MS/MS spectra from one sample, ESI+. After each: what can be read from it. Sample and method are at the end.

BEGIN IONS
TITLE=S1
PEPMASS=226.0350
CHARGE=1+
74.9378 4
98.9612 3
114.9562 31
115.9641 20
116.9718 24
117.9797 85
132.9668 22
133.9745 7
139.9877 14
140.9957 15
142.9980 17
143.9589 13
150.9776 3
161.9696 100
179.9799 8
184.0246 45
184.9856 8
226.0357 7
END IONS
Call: Likely inorganic or metal-containing ion. This scan alone may not settle the call. RT 6.1 min.

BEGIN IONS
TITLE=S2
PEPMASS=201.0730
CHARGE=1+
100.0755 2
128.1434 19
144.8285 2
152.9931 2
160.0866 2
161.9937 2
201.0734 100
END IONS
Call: Ion formula probably C7H14NaO5+. Another ion of the same compound would help confirm this. RT 6.0 min.

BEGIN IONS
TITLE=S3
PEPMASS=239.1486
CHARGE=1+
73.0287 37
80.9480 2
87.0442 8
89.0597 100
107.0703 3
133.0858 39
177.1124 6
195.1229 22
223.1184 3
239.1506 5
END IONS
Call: [M+H]+ of C10H22O6, probably pentaethylene glycol, OCCOCCOCCOCCOCCO. RT 6.0 min.
Peak formulas, by exact mass: 239.1506 C10H23O6+ precursor; 195.1229 C8H19O5+ (loss of C2H4O); 177.1124 C8H17O4+ from *CCOCCOCCOCCO; 133.0858 C6H13O3+ from *CCOCCOCCO; 89.0597 C4H9O2+ from *CCOCCO; 87.0442 C4H7O2+; 73.0287 C3H5O2+
Candidates for C10H22O6 [M+H]+, with the chance of each: pentaethylene glycol, OCCOCCOCCOCCOCCO 0.88; other 0.12

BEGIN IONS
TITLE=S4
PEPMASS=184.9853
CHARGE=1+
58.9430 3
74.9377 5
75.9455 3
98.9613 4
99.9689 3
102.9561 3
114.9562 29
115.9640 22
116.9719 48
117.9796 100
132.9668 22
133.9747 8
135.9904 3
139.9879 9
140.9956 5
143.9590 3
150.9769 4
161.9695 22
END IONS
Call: Likely inorganic or metal-containing ion. RT 6.0 min.

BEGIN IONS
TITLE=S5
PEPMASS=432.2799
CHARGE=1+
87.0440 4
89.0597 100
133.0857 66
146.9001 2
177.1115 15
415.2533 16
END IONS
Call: [M+NH4]+ of C18H38O10, probably Nonaethylene glycol, OCCOCCOCCOCCOCCOCCOCCOCCOCCO. RT 6.1 min.
Peak formulas, by exact mass: 415.2533 C18H39O10+ (loss of NH3); 177.1115 C8H17O4+ from *CCOCCOCCOCCO; 133.0857 C6H13O3+ from *CCOCCOCCO; 89.0597 C4H9O2+ from *CCOCCO; 87.0440 C4H7O2+
Candidates for C18H38O10 [M+NH4]+, with the chance of each: Nonaethylene glycol, OCCOCCOCCOCCOCCOCCOCCOCCOCCO 0.88; other 0.12

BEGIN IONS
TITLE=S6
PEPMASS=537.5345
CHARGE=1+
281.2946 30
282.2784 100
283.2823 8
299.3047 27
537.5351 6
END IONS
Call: Tentatively N-[2-(hexadecanoylamino)ethyl]hexadecanamide, CCCCCCCCCCCCCCCC(=O)NCCNC(=O)CCCCCCCCCCCCCCC or a related isomer (C34H68N2O2, [M+H]+). RT 6.0 min.
Peak formulas, by exact mass: 537.5351 C34H69N2O2+ precursor; 299.3047 C18H39N2O+; 282.2784 C18H36NO+; 281.2946 C18H37N2+
Candidates for C34H68N2O2 [M+H]+, with the chance of each: N-[2-(hexadecanoylamino)ethyl]hexadecanamide, CCCCCCCCCCCCCCCC(=O)NCCNC(=O)CCCCCCCCCCCCCCC 0.68; other 0.32

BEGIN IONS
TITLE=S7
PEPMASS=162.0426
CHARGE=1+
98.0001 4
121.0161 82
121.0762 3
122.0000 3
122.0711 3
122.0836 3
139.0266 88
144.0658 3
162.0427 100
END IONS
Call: Reads as calcium adduct ion (CaC2H10N4O2+). RT 6.0 min.

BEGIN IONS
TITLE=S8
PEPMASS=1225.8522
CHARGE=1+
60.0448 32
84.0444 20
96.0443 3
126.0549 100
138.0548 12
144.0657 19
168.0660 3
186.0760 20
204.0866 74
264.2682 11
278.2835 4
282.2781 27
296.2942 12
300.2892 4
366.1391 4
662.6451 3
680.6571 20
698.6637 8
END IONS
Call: Likely formula C63H120N2O20 ([M+H]+, ion C63H121N2O20+). RT 6.0 min.
Peak formulas, by exact mass: 366.1391 C14H24NO10+; 296.2942 C19H38NO+; 282.2781 C18H36NO+; 264.2682 C18H34N+; 204.0866 C8H14NO5+; 186.0760 C8H12NO4+; 144.0657 C6H10NO3+; 138.0548 C7H8NO2+; 126.0549 C6H8NO2+; 84.0444 C4H6NO+; 60.0448 C2H6NO+

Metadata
Source given for the study: environmental samples
Mass spectrometer: Q Exactive
Preparation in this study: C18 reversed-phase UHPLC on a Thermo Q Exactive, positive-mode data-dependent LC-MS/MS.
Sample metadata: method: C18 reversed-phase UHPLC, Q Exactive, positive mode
Project: EMP 500 Metabolomics
Repository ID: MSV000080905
